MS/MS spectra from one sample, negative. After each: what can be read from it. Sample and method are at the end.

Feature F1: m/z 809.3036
++, 5 to 20%: 149.0244 [C8H5O3-],164.0478,180.0428,181.0507 [C9H9O4-],565.2123 [C24H37O15-],613.2293 [C32H37O12- (C10H12O4 lost)] | +++, over 20%: 150.0322 [C8H6O3-•],165.0557 [C9H9O3-],195.0663 [C10H11O4-],809.3013 [C42H49O16- (precursor)]
Identity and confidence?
[M-H]- of C42H50O16; a weak lead is COc1cc(C(O)C(CO)Oc2c(OC)cc(C3OCC4C(c5cc(OC)c(OC(CO)C(O)c6ccc(O)c(OC)c6)c(OC)c5)OCC34)cc2OC)ccc1O or something close to it. Confidence 0.52. CE 27.5.
Possible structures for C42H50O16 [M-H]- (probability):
  COc1cc(C(O)C(CO)Oc2c(OC)cc(C3OCC4C(c5cc(OC)c(OC(CO)C(O)c6ccc(O)c(OC)c6)c(OC)c5)OCC34)cc2OC)ccc1O (0.17)
  COc1cc(C(O)C(CO)Oc2ccc(C(O)C(CO)Oc3c(OC)cc(C4OCC5C(c6cc(OC)c(O)c(OC)c6)OCC45)cc3OC)cc2OC)ccc1O (0.08)
  COc1cc(C(O)C(CO)Oc2c(OC)cc(C3OCC4C(c5cc(OC)c(OC(CO)C(O)c6cccc(O)c6OC)c(OC)c5)OCC34)cc2OC)ccc1O (0.03)
  none of these (0.72)

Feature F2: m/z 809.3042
++, 5 to 20%: 59.0139 [C2H3O2-],149.0242 [C8H5O3-],151.0402 [C8H7O3-],181.0511 [C9H9O4-],613.2274 [C32H37O12- (C10H12O4 lost)],761.2802 [C41H45O14- (CH4O2 lost)] | +++, over 20%: 150.0323 [C8H6O3-•],165.0557 [C9H9O3-],195.0665 [C10H11O4-],809.2990 [C42H49O16- (precursor)]
What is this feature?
[M-H]- of C42H50O16; a weak lead is COc1cc(C(O)C(CO)Oc2c(OC)cc(C3OCC4C(c5cc(OC)c(OC(CO)C(O)c6ccc(O)c(OC)c6)c(OC)c5)OCC34)cc2OC)ccc1O or something close to it. Confidence 0.52. CE 27.5.
Possible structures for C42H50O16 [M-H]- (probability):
  COc1cc(C(O)C(CO)Oc2c(OC)cc(C3OCC4C(c5cc(OC)c(OC(CO)C(O)c6ccc(O)c(OC)c6)c(OC)c5)OCC34)cc2OC)ccc1O (0.17)
  COc1cc(C(O)C(CO)Oc2ccc(C(O)C(CO)Oc3c(OC)cc(C4OCC5C(c6cc(OC)c(O)c(OC)c6)OCC45)cc3OC)cc2OC)ccc1O (0.08)
  COc1cc(C(O)C(CO)Oc2c(OC)cc(C3OCC4C(c5cc(OC)c(OC(CO)C(O)c6cccc(O)c6OC)c(OC)c5)OCC34)cc2OC)ccc1O (0.03)
  none of these (0.72)

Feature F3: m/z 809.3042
+++, over 20%: 165.0556 [C9H9O3-],195.0664 [C10H11O4-],323.0928 [C19H15O5-],327.0882 [C18H15O6-],339.0878 [C19H15O6-],342.1113 [C19H18O6-•],357.1350 [C20H21O6-],369.1345 [C21H21O6-],421.1518 [C21H25O9-],613.2296 [C32H37O12- (C10H12O4 lost)]
What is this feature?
[M-H]- of C42H50O16; a weak lead is COc1cc(C(O)C(CO)Oc2c(OC)cc(C(O)C(CO)Oc3c(OC)cc(C4Oc5c(OC)cc(C=CCO)cc5C4CO)cc3OC)cc2OC)ccc1O or something close to it. Confidence 0.50. CE 27.5.
Possible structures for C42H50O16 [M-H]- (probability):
  COc1cc(C(O)C(CO)Oc2c(OC)cc(C(O)C(CO)Oc3c(OC)cc(C4Oc5c(OC)cc(C=CCO)cc5C4CO)cc3OC)cc2OC)ccc1O (0.37)
  Phyllostadimer A, COc1cc(C(O)C2COC(c3cc(OC)c(O)c(OC)c3)C(C3COC(C(O)c4ccc(O)c(OC)c4)COC3c3cc(OC)c(O)c(OC)c3)CO2)ccc1O (0.10)
  COc1cc(C(O)C(CO)Oc2c(OC)cc(C3OCC4C(c5cc(OC)c(OC(CO)C(O)c6ccc(O)c(OC)c6)c(OC)c5)OCC34)cc2OC)ccc1O (0.03)
  none of these (0.50)

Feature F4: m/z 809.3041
+++, over 20%: 150.0323 [C8H6O3-•],165.0556 [C9H9O3-],195.0664 [C10H11O4-],327.0877 [C18H15O6-],339.0876 [C19H15O6-],342.1111 [C19H18O6-•],357.1347 [C20H21O6-],369.1346 [C21H21O6-],421.1503 [C21H25O9-],613.2297 [C32H37O12- (C10H12O4 lost)]
What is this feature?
[M-H]- of C42H50O16; a weak lead is COc1cc(C(O)C(CO)Oc2c(OC)cc(C(O)C(CO)Oc3c(OC)cc(C4Oc5c(OC)cc(C=CCO)cc5C4CO)cc3OC)cc2OC)ccc1O or something close to it. Confidence 0.50. CE 27.5.
Possible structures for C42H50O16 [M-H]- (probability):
  COc1cc(C(O)C(CO)Oc2c(OC)cc(C(O)C(CO)Oc3c(OC)cc(C4Oc5c(OC)cc(C=CCO)cc5C4CO)cc3OC)cc2OC)ccc1O (0.37)
  Phyllostadimer A, COc1cc(C(O)C2COC(c3cc(OC)c(O)c(OC)c3)C(C3COC(C(O)c4ccc(O)c(OC)c4)COC3c3cc(OC)c(O)c(OC)c3)CO2)ccc1O (0.10)
  COc1cc(C(O)C(CO)Oc2c(OC)cc(C3OCC4C(c5cc(OC)c(OC(CO)C(O)c6ccc(O)c(OC)c6)c(OC)c5)OCC34)cc2OC)ccc1O (0.03)
  none of these (0.50)

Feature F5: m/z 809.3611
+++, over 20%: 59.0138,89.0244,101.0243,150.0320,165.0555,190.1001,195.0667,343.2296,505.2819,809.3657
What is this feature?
Low-mass fragments fit 101.0243 C4H5O3-, 89.0244 C3H5O3-, 59.0138 C2H3O2-. CE 27.5.

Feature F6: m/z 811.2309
++, 5 to 20%: 71.0137 [C3H3O2-],85.0293 [C4H5O2-],113.0246 [C5H5O3-],134.0374 [C8H6O2-•],249.0617 [C9H13O8-],367.1038 [C17H19O9-] | +++, over 20%: 173.0454 [C7H9O5-],193.0505 [C10H9O4-],267.0718 [C9H15O9-],443.1200 [C19H23O12-]
Best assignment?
Ion C36H43O21-, likely [M-H]- of C36H44O21; structure open. Confidence 0.84. CE 27.5.

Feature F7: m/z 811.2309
++, 5 to 20%: 71.0137 [C3H3O2-],85.0293 [C4H5O2-],113.0246 [C5H5O3-],134.0374 [C8H6O2-•],249.0617 [C9H13O8-],367.1038 [C17H19O9-] | +++, over 20%: 173.0454 [C7H9O5-],193.0505 [C10H9O4-],267.0718 [C9H15O9-],443.1200 [C19H23O12-]
What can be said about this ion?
Ion C36H43O21-, likely [M-H]- of C36H44O21; structure open. Confidence 0.84. CE 27.5.

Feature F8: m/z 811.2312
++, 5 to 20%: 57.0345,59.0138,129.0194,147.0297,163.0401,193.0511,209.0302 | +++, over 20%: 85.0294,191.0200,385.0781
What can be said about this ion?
Low-mass fragments fit 129.0194 C5H5O4-, 85.0294 C4H5O2-, 59.0138 C2H3O2-, 57.0345 C3H5O-. CE 27.5.

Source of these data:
Organism listed for the study: Coptis chinensis
MS platform: Q Exactive
Study: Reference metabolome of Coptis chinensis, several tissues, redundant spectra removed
